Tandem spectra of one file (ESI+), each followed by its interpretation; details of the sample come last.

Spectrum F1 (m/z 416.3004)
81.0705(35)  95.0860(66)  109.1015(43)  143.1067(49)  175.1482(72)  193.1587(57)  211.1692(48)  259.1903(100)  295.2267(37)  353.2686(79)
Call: C22H42NO6+; most likely C22H38O6 as [M+NH4]+. No structure assigned. Estimated probability 0.74. Eluted at 10.5 min.
Peaks:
  m/z 81.0705 C6H9+
  m/z 95.0860 C7H11+
  m/z 109.1015 C8H13+
  m/z 143.1067 C8H15O2+
  m/z 175.1482 C13H19+
  m/z 193.1587 C13H21O+
  m/z 211.1692 C13H23O2+
  m/z 259.1903 C14H27O4+ loss of C8H15NO2
  m/z 295.2267 C18H31O3+ loss of C4H11NO3
  m/z 353.2686 C21H37O4+ loss of CH5NO2

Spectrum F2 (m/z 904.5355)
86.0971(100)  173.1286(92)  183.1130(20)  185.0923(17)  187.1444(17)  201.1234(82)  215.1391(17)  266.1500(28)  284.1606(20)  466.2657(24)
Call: By mass alone: 173.1286 C8H17N2O2+, 86.0971 C5H12N+. Possible markers: 86.0971 (leucine or isoleucine immonium). Eluted at 4.9 min.

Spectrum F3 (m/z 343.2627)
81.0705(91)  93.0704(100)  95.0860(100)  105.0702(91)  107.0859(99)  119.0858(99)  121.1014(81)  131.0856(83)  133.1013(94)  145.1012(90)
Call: A weak lead: FA 21:6 ethyl ester, C23H34O2, [M+H]+. Estimated probability 0.50. Eluted at 8.3 min.
Peaks:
  m/z 81.0705 C6H9+
  m/z 93.0704 C7H9+
  m/z 95.0860 C7H11+
  m/z 105.0702 C8H9+
  m/z 107.0859 C8H11+
  m/z 119.0858 C9H11+

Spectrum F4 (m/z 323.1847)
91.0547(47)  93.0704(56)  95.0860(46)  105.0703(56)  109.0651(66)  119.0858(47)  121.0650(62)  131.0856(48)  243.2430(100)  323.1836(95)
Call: By mass alone: 121.0650 C8H9O+, 119.0858 C9H11+, 109.0651 C7H9O+, 105.0703 C8H9+, 95.0860 C7H11+, 93.0704 C7H9+, 91.0547 C7H7+. Possible markers: 91.0547 (benzyl or tropylium). Eluted at 6.0 min.

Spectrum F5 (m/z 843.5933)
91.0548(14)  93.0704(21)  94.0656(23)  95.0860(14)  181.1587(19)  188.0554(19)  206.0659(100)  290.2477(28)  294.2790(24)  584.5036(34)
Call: By mass alone: 95.0860 C7H11+, 94.0656 C6H8N+, 93.0704 C7H9+, 91.0548 C7H7+. Eluted at 10.3 min.

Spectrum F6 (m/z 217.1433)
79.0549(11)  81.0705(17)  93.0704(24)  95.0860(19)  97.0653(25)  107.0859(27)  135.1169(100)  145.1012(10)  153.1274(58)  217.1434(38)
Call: [M+H]+ of C11H20O4, probably Undecanedioic acid, O=C(O)CCCCCCCCCC(=O)O. Class: Fatty Acyls. Estimated probability 0.75. Eluted at 7.0 min.
Peaks:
  m/z 79.0549 C6H7+ loss of C5H14O4
  m/z 81.0705 C6H9+ loss of C5H12O4
  m/z 93.0704 C7H9+ loss of C4H12O4
  m/z 95.0860 C7H11+ loss of C4H10O4
  m/z 97.0653 C6H9O+ loss of C5H12O3
  m/z 107.0859 C8H11+ loss of C3H10O4
  m/z 135.1169 C10H15+ loss of CH6O4
  m/z 153.1274 C10H17O+ loss of CH2O2 + H2O
  m/z 217.1434 precursor
Candidates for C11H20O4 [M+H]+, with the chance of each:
  Undecanedioic acid, O=C(O)CCCCCCCCCC(=O)O, p=75%
  other, p=25%

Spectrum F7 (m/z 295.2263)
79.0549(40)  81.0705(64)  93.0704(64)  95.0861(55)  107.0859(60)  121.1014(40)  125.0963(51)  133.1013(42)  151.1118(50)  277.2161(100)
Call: C18H31O3+; most likely C18H30O3 as [M+H]+. No structure assigned. Class: Fatty Acyls. Estimated probability 0.93. Eluted at 7.4 min.
Peaks:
  m/z 79.0549 C6H7+
  m/z 81.0705 C6H9+
  m/z 93.0704 C7H9+
  m/z 95.0861 C7H11+
  m/z 107.0859 C8H11+ loss of C10H20O3
  m/z 125.0963 C8H13O+ loss of C10H18O2
  m/z 151.1118 C10H15O+ loss of C8H16O2
  m/z 277.2161 C18H29O2+ loss of H2O

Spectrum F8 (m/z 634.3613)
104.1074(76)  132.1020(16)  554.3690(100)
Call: By mass alone: 132.1020 C6H14NO2+, 104.1074 C5H14NO+. Possible markers: 104.1074 (choline). Eluted at 9.2 min.

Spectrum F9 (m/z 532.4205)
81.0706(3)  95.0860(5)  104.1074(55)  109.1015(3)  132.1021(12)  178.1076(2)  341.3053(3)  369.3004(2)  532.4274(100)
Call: Candidate ion formulas, none certain: C29H58NO7+ 0.80. Under C29H58NO7+: fragment formulas: 369.3004 C22H41O4+, 341.3053 C21H41O3+, 178.1076 C7H16NO4+, 109.1015 C8H13+, 95.0860 C7H11+, 81.0706 C6H9+. Eluted at 10.1 min.

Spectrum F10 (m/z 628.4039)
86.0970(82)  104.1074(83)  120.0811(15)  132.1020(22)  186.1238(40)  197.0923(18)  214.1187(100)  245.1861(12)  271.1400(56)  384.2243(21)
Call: By mass alone: 132.1020 C6H14NO2+, 120.0811 C8H10N+, 104.1074 C5H14NO+, 86.0970 C5H12N+. Possible markers: 104.1074 (choline), 86.0970 (leucine or isoleucine immonium). Eluted at 5.7 min.

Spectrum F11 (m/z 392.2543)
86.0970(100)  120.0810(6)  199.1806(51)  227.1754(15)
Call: Tentatively Leu-Leu-Phe, CC(C)CC(N)C(=O)NC(CC(C)C)C(=O)NC(Cc1ccccc1)C(=O)O or a related isomer (C21H33N3O4, [M+H]+). Class: Polypeptides. Estimated probability 0.52. Eluted at 5.1 min.
Peaks:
  m/z 86.0970 C5H12N+
  m/z 120.0810 C8H10N+
  m/z 199.1806 C11H23N2O+ loss of C10H11NO3
  m/z 227.1754 C12H23N2O2+ loss of C9H11NO2
Candidates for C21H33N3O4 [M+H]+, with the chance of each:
  Leu-Leu-Phe, CC(C)CC(N)C(=O)NC(CC(C)C)C(=O)NC(Cc1ccccc1)C(=O)O, p=21%
  Ile-Leu-Phe, CCC(C)C(N)C(=O)NC(CC(C)C)C(=O)NC(Cc1ccccc1)C(=O)O, p=5%
  Leu-Ile-Phe, CCC(C)C(NC(=O)C(N)CC(C)C)C(=O)NC(Cc1ccccc1)C(=O)O, p=5%
  Ile-Ile-Phe, CCC(C)C(N)C(=O)NC(C(=O)NC(Cc1ccccc1)C(=O)O)C(C)CC, p=4%
  other, p=65%

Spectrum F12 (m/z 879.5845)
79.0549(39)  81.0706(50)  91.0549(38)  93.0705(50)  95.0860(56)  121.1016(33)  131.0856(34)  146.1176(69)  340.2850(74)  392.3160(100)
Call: By mass alone: 146.1176 C7H16NO2+, 95.0860 C7H11+, 93.0705 C7H9+. Eluted at 7.8 min.

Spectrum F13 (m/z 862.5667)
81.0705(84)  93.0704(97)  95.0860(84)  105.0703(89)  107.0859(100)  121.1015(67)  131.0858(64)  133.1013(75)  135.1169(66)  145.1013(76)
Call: C48H80NO12+; most likely C48H76O12 as [M+NH4]+. No structure assigned. Estimated probability 0.74. Eluted at 10.0 min.
Peaks:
  m/z 81.0705 C6H9+
  m/z 93.0704 C7H9+
  m/z 95.0860 C7H11+
  m/z 105.0703 C8H9+
  m/z 107.0859 C8H11+
  m/z 135.1169 C10H15+
Candidates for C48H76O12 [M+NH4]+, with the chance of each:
  Halstoctacosanolide A, CCC(O)C(C)C(O)CC(O)C(O)C=C(C)CC(C)C1CC(O)C(C)C=CC=CCC(C)C(=O)CC2CCC(C)C(O)(CC=C(C)C=C(C)C(O)C(=O)C=C(C)C(=O)O1)O2, p=10%
  other, p=90%

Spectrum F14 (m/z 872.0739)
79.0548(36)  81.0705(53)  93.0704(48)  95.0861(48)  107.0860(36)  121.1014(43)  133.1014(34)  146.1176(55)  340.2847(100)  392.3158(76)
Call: By mass alone: 146.1176 C7H16NO2+, 107.0860 C8H11+, 95.0861 C7H11+, 93.0704 C7H9+, 81.0705 C6H9+, 79.0548 C6H7+. Eluted at 7.4 min.

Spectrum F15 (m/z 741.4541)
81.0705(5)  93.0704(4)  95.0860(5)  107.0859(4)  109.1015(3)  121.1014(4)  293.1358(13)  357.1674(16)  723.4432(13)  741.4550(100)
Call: Neutral losses: H2O to 723.4432. Candidate ion formulas, none certain: C41H66NaO10+ 0.83. If right, neutral C41H66O10, [M+Na]+. Under C41H66NaO10+: fragment formulas: 723.4432 C41H64NaO9+, 357.1674 C19H26NaO5+, 293.1358 C14H22NaO5+, 109.1015 C8H13+, 107.0859 C8H11+, 95.0860 C7H11+, 93.0704 C7H9+, 81.0705 C6H9+. Eluted at 10.0 min.

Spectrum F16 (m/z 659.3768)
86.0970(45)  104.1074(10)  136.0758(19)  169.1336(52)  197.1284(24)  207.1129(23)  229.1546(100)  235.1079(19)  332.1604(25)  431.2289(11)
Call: C33H51N6O8+; most likely C33H50N6O8 as [M+H]+. No structure assigned. Estimated probability 0.88. Eluted at 5.0 min.
Peaks:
  m/z 86.0970 C5H12N+
  m/z 104.1074 C5H14NO+
  m/z 136.0758 C8H10NO+
  m/z 169.1336 C9H17N2O+
  m/z 197.1284 C10H17N2O2+
  m/z 207.1129 C11H15N2O2+
  m/z 229.1546 C11H21N2O3+
  m/z 235.1079 C12H15N2O3+
  m/z 332.1604 C17H22N3O4+
  m/z 431.2289 C22H31N4O5+

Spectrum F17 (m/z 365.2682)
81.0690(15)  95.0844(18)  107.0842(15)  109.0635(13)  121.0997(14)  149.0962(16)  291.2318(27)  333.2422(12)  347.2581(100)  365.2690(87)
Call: C22H37O4+; most likely C22H36O4 as [M+H]+. No structure assigned. Estimated probability 0.75. Eluted at 10.5 min.
Peaks:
  m/z 81.0690 C6H9+
  m/z 149.0962 C10H13O+
  m/z 291.2318 C19H31O2+ loss of C3H6O2
  m/z 333.2422 C21H33O3+ loss of CH4O
  m/z 347.2581 C22H35O3+ loss of H2O
  m/z 365.2690 precursor

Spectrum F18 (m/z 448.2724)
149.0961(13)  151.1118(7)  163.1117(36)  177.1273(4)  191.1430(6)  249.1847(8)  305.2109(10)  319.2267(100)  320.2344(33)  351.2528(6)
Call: Candidate ion formulas, none certain: C22H42NO6S+ 0.85; C25H39ClN3O2+ 0.09. If right, neutral C22H41NO6S, [M+H]+. Under C22H42NO6S+: fragment formulas: 351.2528 C21H35O4+, 319.2267 C20H31O3+, 305.2109 C19H29O3+, 249.1847 C16H25O2+, 191.1430 C13H19O+, 177.1273 C12H17O+, 163.1117 C11H15O+, 151.1118 C10H15O+, 149.0961 C10H13O+. Eluted at 9.9 min.

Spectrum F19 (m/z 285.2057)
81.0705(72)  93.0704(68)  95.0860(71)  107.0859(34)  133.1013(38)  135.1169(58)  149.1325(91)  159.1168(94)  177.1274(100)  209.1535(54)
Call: The ion is C16H29O4+. Estimated probability 0.98. Eluted at 6.7 min.
Peaks:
  m/z 81.0705 C6H9+
  m/z 93.0704 C7H9+ loss of C9H20O4
  m/z 95.0860 C7H11+ loss of C9H18O4
  m/z 107.0859 C8H11+ loss of C8H18O4
  m/z 135.1169 C10H15+ loss of C6H14O4
  m/z 149.1325 C11H17+ loss of C5H12O4
  m/z 209.1535 C13H21O2+ loss of C3H8O2

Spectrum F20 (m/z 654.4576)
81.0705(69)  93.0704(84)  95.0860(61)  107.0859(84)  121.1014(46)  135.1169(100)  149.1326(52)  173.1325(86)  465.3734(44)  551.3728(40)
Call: Tentative composition C36H64NO9+. Estimated probability 0.82. Eluted at 10.7 min.
Peaks:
  m/z 81.0705 C6H9+
  m/z 93.0704 C7H9+
  m/z 95.0860 C7H11+
  m/z 107.0859 C8H11+
  m/z 135.1169 C10H15+
  m/z 149.1326 C11H17+
  m/z 173.1325 C13H17+
  m/z 551.3728 C35H51O5+ loss of CH13NO4

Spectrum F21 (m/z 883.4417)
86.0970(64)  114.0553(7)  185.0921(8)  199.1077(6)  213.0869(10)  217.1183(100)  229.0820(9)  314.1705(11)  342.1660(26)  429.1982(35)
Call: By mass alone: 114.0553 C5H8NO2+, 86.0970 C5H12N+. Possible markers: 86.0970 (leucine or isoleucine immonium). Eluted at 5.3 min.

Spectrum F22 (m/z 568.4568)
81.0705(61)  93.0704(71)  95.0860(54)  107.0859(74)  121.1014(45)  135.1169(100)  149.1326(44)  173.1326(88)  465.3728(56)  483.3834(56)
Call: C33H62NO6+; most likely C33H58O6 as [M+NH4]+. No structure assigned. Estimated probability 0.81. Eluted at 10.9 min.
Peaks:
  m/z 81.0705 C6H9+
  m/z 93.0704 C7H9+
  m/z 95.0860 C7H11+
  m/z 107.0859 C8H11+
  m/z 135.1169 C10H15+
  m/z 149.1326 C11H17+
  m/z 173.1326 C13H17+
  m/z 465.3728 C32H49O2+ loss of CH13NO4
  m/z 483.3834 C32H51O3+ loss of CH11NO3

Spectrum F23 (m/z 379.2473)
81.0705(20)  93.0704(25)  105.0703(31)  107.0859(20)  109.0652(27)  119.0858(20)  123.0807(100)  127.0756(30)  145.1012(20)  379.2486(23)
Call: By mass alone: 127.0756 C7H11O2+, 119.0858 C9H11+, 109.0652 C7H9O+, 107.0859 C8H11+, 105.0703 C8H9+, 93.0704 C7H9+, 81.0705 C6H9+. Eluted at 6.1 min.

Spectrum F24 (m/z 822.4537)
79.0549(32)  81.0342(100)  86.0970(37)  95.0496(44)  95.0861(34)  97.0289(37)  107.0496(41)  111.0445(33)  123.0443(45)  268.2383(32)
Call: By mass alone: 123.0443 C7H7O2+, 111.0445 C6H7O2+, 107.0496 C7H7O+, 97.0289 C5H5O2+, 95.0861 C7H11+, 95.0496 C6H7O+, 86.0970 C5H12N+, 79.0549 C6H7+. Possible markers: 86.0970 (leucine or isoleucine immonium). Eluted at 6.0 min.

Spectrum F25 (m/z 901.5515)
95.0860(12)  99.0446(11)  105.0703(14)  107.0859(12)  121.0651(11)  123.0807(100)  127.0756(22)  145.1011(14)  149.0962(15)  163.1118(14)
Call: Tentative composition C47H81O16+. Estimated probability 0.73. Eluted at 9.5 min.
Peaks:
  m/z 95.0860 C7H11+
  m/z 99.0446 C5H7O2+
  m/z 105.0703 C8H9+
  m/z 107.0859 C8H11+
  m/z 121.0651 C8H9O+
  m/z 127.0756 C7H11O2+
  m/z 149.0962 C10H13O+
  m/z 163.1118 C11H15O+

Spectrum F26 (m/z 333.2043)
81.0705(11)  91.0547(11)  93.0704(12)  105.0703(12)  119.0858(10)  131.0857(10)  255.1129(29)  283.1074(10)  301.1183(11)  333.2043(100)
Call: By mass alone: 119.0858 C9H11+, 105.0703 C8H9+, 93.0704 C7H9+, 91.0547 C7H7+, 81.0705 C6H9+. Possible markers: 91.0547 (benzyl or tropylium). Eluted at 5.9 min.

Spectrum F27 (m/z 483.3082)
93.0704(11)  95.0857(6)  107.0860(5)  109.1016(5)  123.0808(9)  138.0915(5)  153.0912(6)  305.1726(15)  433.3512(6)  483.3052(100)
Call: By mass alone: 153.0912 C9H13O2+, 138.0915 C8H12NO+, 109.1016 C8H13+, 107.0860 C8H11+, 95.0857 C7H11+, 93.0704 C7H9+. Eluted at 11.1 min.

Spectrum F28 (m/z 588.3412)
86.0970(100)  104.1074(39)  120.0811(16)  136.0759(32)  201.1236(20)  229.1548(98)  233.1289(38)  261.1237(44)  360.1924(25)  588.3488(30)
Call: By mass alone: 136.0759 C8H10NO+, 120.0811 C8H10N+, 104.1074 C5H14NO+, 86.0970 C5H12N+. Possible markers: 136.0759 (tyrosine immonium), 120.0811 (phenylalanine immonium), 104.1074 (choline). Eluted at 5.0 min.

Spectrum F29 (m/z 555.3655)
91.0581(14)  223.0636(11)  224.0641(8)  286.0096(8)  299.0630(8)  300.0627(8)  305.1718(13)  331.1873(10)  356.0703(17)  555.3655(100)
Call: Tentative composition C32H52NaO6+. Eluted at 11.1 min.

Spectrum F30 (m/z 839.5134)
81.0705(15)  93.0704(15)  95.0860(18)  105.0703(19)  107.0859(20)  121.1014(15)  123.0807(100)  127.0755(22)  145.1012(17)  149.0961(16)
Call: Tentative composition C45H75O14+. Estimated probability 0.78. Eluted at 9.6 min.
Peaks:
  m/z 81.0705 C6H9+
  m/z 93.0704 C7H9+
  m/z 95.0860 C7H11+
  m/z 105.0703 C8H9+
  m/z 107.0859 C8H11+
  m/z 127.0755 C7H11O2+
  m/z 149.0961 C10H13O+

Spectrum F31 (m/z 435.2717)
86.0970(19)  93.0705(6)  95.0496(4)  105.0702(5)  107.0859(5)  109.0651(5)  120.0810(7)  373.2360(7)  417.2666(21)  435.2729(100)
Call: By mass alone: 120.0810 C8H10N+, 109.0651 C7H9O+, 107.0859 C8H11+, 105.0702 C8H9+, 95.0496 C6H7O+, 93.0705 C7H9+, 86.0970 C5H12N+. Possible markers: 120.0810 (phenylalanine immonium), 86.0970 (leucine or isoleucine immonium). Eluted at 5.8 min.

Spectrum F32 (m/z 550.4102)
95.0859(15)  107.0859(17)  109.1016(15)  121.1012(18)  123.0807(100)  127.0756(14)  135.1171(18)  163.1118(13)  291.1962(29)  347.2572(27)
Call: Tentatively alisol A 24-acetate, CC(=O)OC(C(O)CC(C)C1=C2CC(O)C3C4(C)CCC(=O)C(C)(C)C4CCC3(C)C2(C)CC1)C(C)(C)O or a related isomer (C32H52O6, [M+NH4]+). Estimated probability 0.50. Eluted at 11.1 min.
Peaks:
  m/z 95.0859 C7H11+
  m/z 107.0859 C8H11+
  m/z 109.1016 C8H13+
  m/z 127.0756 C7H11O2+
  m/z 135.1171 C10H15+
  m/z 163.1118 C11H15O+
  m/z 291.1962 C18H27O3+

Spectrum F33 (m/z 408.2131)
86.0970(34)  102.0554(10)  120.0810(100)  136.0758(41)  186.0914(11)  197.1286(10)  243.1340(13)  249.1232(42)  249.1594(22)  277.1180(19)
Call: C20H30N3O6+; most likely C20H29N3O6 as [M+H]+. No structure assigned. Class: Polypeptides. Estimated probability 0.99. Eluted at 4.8 min.
Peaks:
  m/z 86.0970 C5H12N+
  m/z 102.0554 C4H8NO2+
  m/z 120.0810 C8H10N+
  m/z 136.0758 C8H10NO+
  m/z 186.0914 C12H12NO+
  m/z 197.1286 C10H17N2O2+
  m/z 243.1340 C11H19N2O4+ loss of C9H11NO2
  m/z 249.1232 C13H17N2O3+ loss of C7H13NO3
  m/z 249.1594 C14H21N2O2+ loss of C6H9NO4
  m/z 277.1180 C14H17N2O4+ loss of C6H13NO2
Candidates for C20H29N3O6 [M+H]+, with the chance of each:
  Glu-Leu-Phe, CC(C)CC(NC(=O)C(N)CCC(=O)O)C(=O)NC(Cc1ccccc1)C(=O)O, p=8%
  Glu-Ile-Phe, CCC(C)C(NC(=O)C(N)CCC(=O)O)C(=O)NC(Cc1ccccc1)C(=O)O, p=3%
  other, p=89%

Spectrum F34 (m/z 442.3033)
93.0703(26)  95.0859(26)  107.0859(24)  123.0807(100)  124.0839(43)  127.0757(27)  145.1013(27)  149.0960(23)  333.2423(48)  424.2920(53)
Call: The ion is C28H41O4+. What was isolated is the M+1 isotope of that ion. Estimated probability 0.97. Eluted at 11.1 min.

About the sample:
Source given for the study: environmental samples
Mass spectrometer: Q Exactive
This injection: extract: PPL solid-phase extraction; method: positive mode; material: seawater dissolved organic matter; setting: sea foam
Study: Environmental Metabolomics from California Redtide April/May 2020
